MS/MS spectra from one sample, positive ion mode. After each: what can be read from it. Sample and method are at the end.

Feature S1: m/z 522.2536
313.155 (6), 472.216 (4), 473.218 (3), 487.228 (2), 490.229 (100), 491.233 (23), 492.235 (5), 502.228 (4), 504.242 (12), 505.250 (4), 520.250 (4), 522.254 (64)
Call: Mass differences fit H2O to 504.242, CH4O to 490.229. Ranked ion formulas (unconfirmed): C33H33FN3O2+ 0.09. Retention 2.9 min.

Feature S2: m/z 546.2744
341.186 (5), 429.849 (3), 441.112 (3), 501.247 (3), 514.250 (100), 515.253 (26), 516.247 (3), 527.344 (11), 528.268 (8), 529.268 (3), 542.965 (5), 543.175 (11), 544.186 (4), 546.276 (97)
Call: Mass differences fit CH4O to 514.250. Ranked ion formulas (unconfirmed): C30H41KN3O4+ 0.61; C26H44NO9S+ 0.16. The first would be C30H41N3O4 as [M+K]+. Assuming C30H41KN3O4+: fragments: 528.268 C30H39KN3O3+, 514.250 C29H37KN3O3+. Retention 2.7 min.

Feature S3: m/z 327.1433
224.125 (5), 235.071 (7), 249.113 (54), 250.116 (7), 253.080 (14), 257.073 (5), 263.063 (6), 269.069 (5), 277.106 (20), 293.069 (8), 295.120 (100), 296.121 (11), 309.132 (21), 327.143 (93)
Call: Mass differences fit H2O to 309.132. Ranked ion formulas (unconfirmed): C17H19N4O3+ 0.17. Retention 1.4 min.

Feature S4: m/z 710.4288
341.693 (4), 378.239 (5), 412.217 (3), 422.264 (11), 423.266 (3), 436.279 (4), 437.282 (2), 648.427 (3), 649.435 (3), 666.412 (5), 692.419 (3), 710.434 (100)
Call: Mass differences fit H2O to 692.419. Ranked ion formulas (unconfirmed): C34H65NO12P+ 0.31. Retention 2.9 min.

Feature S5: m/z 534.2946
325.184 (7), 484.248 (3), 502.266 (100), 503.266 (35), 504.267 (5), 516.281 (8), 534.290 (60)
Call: Mass differences fit CH4O to 502.266. Ranked ion formulas (unconfirmed): C31H40N3O5+ 0.13. Retention 4.1 min.

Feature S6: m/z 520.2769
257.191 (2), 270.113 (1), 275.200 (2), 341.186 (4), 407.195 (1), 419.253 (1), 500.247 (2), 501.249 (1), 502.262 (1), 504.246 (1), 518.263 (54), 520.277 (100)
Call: Ranked ion formulas (unconfirmed): C23H43N3O8P+ 0.14. Retention 3.3 min.

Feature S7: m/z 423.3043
195.156 (3), 212.186 (2), 269.189 (4), 367.272 (29, C19H35N4O3+ (C2H4N2 lost)), 409.291 (100, C20H37N6O3+ (CH2 lost)), 410.297 (4)
Call: Best ion formula, uncertain: C21H39N6O3+. Another ion of the same compound would help confirm this. Estimated probability 0.55. Retention 2.1 min.

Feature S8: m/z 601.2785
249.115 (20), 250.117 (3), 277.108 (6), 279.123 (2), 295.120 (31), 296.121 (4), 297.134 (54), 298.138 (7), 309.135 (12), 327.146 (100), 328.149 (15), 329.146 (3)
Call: Ranked ion formulas (unconfirmed): C29H46O11P+ 0.21. Retention 1.4 min.

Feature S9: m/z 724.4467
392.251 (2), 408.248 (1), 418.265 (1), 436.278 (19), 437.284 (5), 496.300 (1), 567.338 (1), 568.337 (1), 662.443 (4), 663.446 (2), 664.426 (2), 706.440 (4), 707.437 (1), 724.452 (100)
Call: Mass differences fit H2O to 706.440, C2H4O2 to 664.426. Retention 3.0 min.

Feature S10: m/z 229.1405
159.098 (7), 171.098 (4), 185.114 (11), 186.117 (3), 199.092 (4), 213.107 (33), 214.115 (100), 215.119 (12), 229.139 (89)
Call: Unassigned. Retention 3.2 min.

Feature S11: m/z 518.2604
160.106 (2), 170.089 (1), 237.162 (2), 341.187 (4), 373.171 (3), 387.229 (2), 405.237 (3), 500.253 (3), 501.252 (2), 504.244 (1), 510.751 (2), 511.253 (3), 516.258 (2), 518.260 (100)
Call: Mass differences fit H2O to 500.253. Low-mass fragments fit 160.106 C6H14N3O2+. Retention 3.1 min.

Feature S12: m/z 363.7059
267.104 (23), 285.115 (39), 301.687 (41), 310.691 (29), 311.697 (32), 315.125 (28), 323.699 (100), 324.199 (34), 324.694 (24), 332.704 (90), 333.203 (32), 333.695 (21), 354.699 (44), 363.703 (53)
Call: Mass differences fit CH2O to 333.695. Retention 2.8 min.

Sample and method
Listed for the study as a whole: Streptomyces cattleya RLe1, Streptomyces mobaraensis RLe3, Streptomyces albospinus RLe7, Streptomyces lividans RLe9
Acquired on: micrOTOF-Q II
This injection: time: 96 hours; medium: solid medium
Study: Lychnophora ericoides Endophytes Coculture 02
Accession: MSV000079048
